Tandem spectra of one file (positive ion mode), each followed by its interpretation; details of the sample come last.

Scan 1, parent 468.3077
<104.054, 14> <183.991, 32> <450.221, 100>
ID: Tentative composition C22H47NO7P+. This scan alone may not settle the call. Some main peaks are unassigned, so the spectrum may be mixed. Retention time: 370 s.

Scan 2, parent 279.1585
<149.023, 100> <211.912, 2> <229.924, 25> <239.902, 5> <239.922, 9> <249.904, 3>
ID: C16H23O4+; most likely C16H22O4 as [M+H]+. No structure assigned. Retention time: 371 s.
Chance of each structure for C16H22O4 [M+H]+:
Dibutyl phthalate, CCCCOC(=O)c1ccccc1C(=O)OCCCC: 0.30
Diisobutyl phthalate, CC(C)COC(=O)c1ccccc1C(=O)OCC(C)C: 0.08
MEHP, CCCCC(CC)COC(=O)c1ccccc1C(=O)O: 0.05
Octyl hydrogen phthalate, CCCCCCCCOC(=O)c1ccccc1C(=O)O: 0.05
something else: 0.52
Peak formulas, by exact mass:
149.023: C8H5O3+

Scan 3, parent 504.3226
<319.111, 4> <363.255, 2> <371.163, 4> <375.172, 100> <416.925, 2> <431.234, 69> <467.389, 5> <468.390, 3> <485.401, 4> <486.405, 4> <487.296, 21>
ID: Tentative composition C29H47NO4P+. Retention time: 373 s.
Chance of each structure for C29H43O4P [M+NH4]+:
CC(C)(C)c1cc2c(c(C(C)(C)C)c1)OP(=O)(O)Oc1c(cc(C(C)(C)C)cc1C(C)(C)C)C2: 0.47
something else: 0.53
Peak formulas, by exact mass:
375.172: C21H28O4P+
431.234: C25H36O4P+ (C4H11N lost)
487.296: C29H44O4P+ (NH3 lost)

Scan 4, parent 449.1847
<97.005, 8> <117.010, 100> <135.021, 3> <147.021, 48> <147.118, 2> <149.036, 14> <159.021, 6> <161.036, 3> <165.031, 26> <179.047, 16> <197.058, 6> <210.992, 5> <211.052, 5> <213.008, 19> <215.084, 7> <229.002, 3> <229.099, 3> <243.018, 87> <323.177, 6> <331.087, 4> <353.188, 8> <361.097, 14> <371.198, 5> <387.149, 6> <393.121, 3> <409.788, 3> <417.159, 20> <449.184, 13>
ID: Tentative composition C20H35O7P2+. Retention time: 375 s.
Peak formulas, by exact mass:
97.005: CH6O3P+
147.021: C5H8O3P+
149.036: C5H10O3P+
159.021: C6H8O3P+
165.031: C5H10O4P+
179.047: C6H12O4P+
210.992: C5H9O5P2+
211.052: C10H12O3P+
213.008: C5H11O5P2+
215.084: C10H16O3P+
243.018: C6H13O6P2+
323.177: C18H28O3P+
331.087: C14H21O5P2+
353.188: C19H30O4P+ (CH5O3P lost)
361.097: C15H23O6P2+ (C5H12O lost)
387.149: C18H29O5P2+ (C2H6O2 lost)
417.159: C19H31O6P2+ (CH4O lost)
449.184: C20H35O7P2+ (precursor)

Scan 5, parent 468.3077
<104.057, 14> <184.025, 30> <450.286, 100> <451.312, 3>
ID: The ion is C22H47NO7P+. This scan alone may not settle the call. Some main peaks are unassigned, so the spectrum may be mixed. Retention time: 379 s.

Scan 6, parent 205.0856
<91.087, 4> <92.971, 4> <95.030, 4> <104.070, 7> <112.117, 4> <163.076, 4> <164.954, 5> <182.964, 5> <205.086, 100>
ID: Tentative composition C12H13O3+. This scan alone may not settle the call. Retention time: 379 s.

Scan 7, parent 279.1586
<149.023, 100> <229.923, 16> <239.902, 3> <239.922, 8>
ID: C16H23O4+; most likely C16H22O4 as [M+H]+. No structure assigned. Class: Benzene and substituted derivatives. Retention time: 382 s.
Chance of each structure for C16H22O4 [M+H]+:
Dibutyl phthalate, CCCCOC(=O)c1ccccc1C(=O)OCCCC: 0.30
Diisobutyl phthalate, CC(C)COC(=O)c1ccccc1C(=O)OCC(C)C: 0.08
MEHP, CCCCC(CC)COC(=O)c1ccccc1C(=O)O: 0.05
Octyl hydrogen phthalate, CCCCCCCCOC(=O)c1ccccc1C(=O)O: 0.05
something else: 0.52
Peak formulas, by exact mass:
149.023: C8H5O3+

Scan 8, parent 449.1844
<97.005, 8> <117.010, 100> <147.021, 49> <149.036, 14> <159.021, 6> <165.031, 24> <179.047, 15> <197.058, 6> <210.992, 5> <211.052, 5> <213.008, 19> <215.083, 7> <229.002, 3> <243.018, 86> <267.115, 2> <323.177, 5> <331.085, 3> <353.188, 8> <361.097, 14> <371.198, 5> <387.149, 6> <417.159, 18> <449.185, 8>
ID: Tentative composition C20H35O7P2+. Retention time: 385 s.
Peak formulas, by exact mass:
97.005: CH6O3P+
147.021: C5H8O3P+
149.036: C5H10O3P+
159.021: C6H8O3P+
165.031: C5H10O4P+
179.047: C6H12O4P+
210.992: C5H9O5P2+
211.052: C10H12O3P+
213.008: C5H11O5P2+
215.083: C10H16O3P+
243.018: C6H13O6P2+
323.177: C18H28O3P+
353.188: C19H30O4P+ (CH5O3P lost)
361.097: C15H23O6P2+ (C5H12O lost)
387.149: C18H29O5P2+ (C2H6O2 lost)
417.159: C19H31O6P2+ (CH4O lost)
449.185: C20H35O7P2+ (precursor)

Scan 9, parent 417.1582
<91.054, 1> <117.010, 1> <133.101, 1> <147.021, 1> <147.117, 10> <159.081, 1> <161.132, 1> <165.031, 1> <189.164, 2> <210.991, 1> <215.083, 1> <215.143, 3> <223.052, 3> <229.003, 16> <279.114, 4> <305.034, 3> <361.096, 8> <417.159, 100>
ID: [M+H]+ of C19H30O6P2; a weak lead is CC(C)(C)c1ccc(OP2OCC3(COP(O)OC3)CO2)c(C(C)(C)C)c1 or something close to it. Retention time: 390 s.
Chance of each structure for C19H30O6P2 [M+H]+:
CC(C)(C)c1ccc(OP2OCC3(COP(O)OC3)CO2)c(C(C)(C)C)c1: 0.35
something else: 0.65
Peak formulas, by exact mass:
147.021: C5H8O3P+
147.117: C11H15+
159.081: C11H11O+
161.132: C12H17+
189.164: C14H21+
210.991: C5H9O5P2+
215.143: C15H19O+
223.052: C11H12O3P+
229.003: C5H11O6P2+
279.114: C15H20O3P+
305.034: C11H15O6P2+
361.096: C15H23O6P2+ (C4H8 lost)
417.159: C19H31O6P2+ (precursor)

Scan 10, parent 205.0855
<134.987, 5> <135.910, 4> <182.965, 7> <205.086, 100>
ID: Tentative composition C12H13O3+. Retention time: 390 s.

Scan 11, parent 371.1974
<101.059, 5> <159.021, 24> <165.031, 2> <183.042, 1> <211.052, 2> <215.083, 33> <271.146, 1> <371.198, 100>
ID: Likely metal adduct ion. Retention time: 390 s.

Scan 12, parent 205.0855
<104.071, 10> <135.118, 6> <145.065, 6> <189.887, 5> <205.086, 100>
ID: Tentative composition C12H13O3+. Retention time: 398 s.

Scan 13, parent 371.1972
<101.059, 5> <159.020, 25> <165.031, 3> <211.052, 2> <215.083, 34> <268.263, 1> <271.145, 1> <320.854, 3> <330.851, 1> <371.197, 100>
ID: Likely metal adduct ion. Retention time: 399 s.

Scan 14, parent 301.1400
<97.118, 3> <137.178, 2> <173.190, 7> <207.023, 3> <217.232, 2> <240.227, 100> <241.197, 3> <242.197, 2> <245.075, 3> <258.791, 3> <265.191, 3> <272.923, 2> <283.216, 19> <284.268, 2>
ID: Tentative composition C16H22NaO4+. This scan alone may not settle the call. Some main peaks are unassigned, so the spectrum may be mixed. Retention time: 401 s.

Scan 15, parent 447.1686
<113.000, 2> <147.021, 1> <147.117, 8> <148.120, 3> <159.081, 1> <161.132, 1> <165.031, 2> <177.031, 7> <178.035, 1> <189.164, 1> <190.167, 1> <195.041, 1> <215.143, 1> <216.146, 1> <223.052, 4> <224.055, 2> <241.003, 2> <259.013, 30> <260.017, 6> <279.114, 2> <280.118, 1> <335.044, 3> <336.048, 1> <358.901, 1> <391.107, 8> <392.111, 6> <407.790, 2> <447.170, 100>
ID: Neutral losses: C4H8 to 391.107. Low-mass fragments fit 147.117 C11H15+. Retention time: 404 s.

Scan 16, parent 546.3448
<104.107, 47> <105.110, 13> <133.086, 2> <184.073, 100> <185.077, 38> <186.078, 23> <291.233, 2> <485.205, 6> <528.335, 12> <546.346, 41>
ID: Neutral losses: H2O to 528.335. Low-mass fragments fit 104.107 C5H14NO+. Possible markers: 104.107 (choline). Retention time: 408 s.

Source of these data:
Organism: Homo sapiens
Acquired on: LTQ Velos ETD
Sample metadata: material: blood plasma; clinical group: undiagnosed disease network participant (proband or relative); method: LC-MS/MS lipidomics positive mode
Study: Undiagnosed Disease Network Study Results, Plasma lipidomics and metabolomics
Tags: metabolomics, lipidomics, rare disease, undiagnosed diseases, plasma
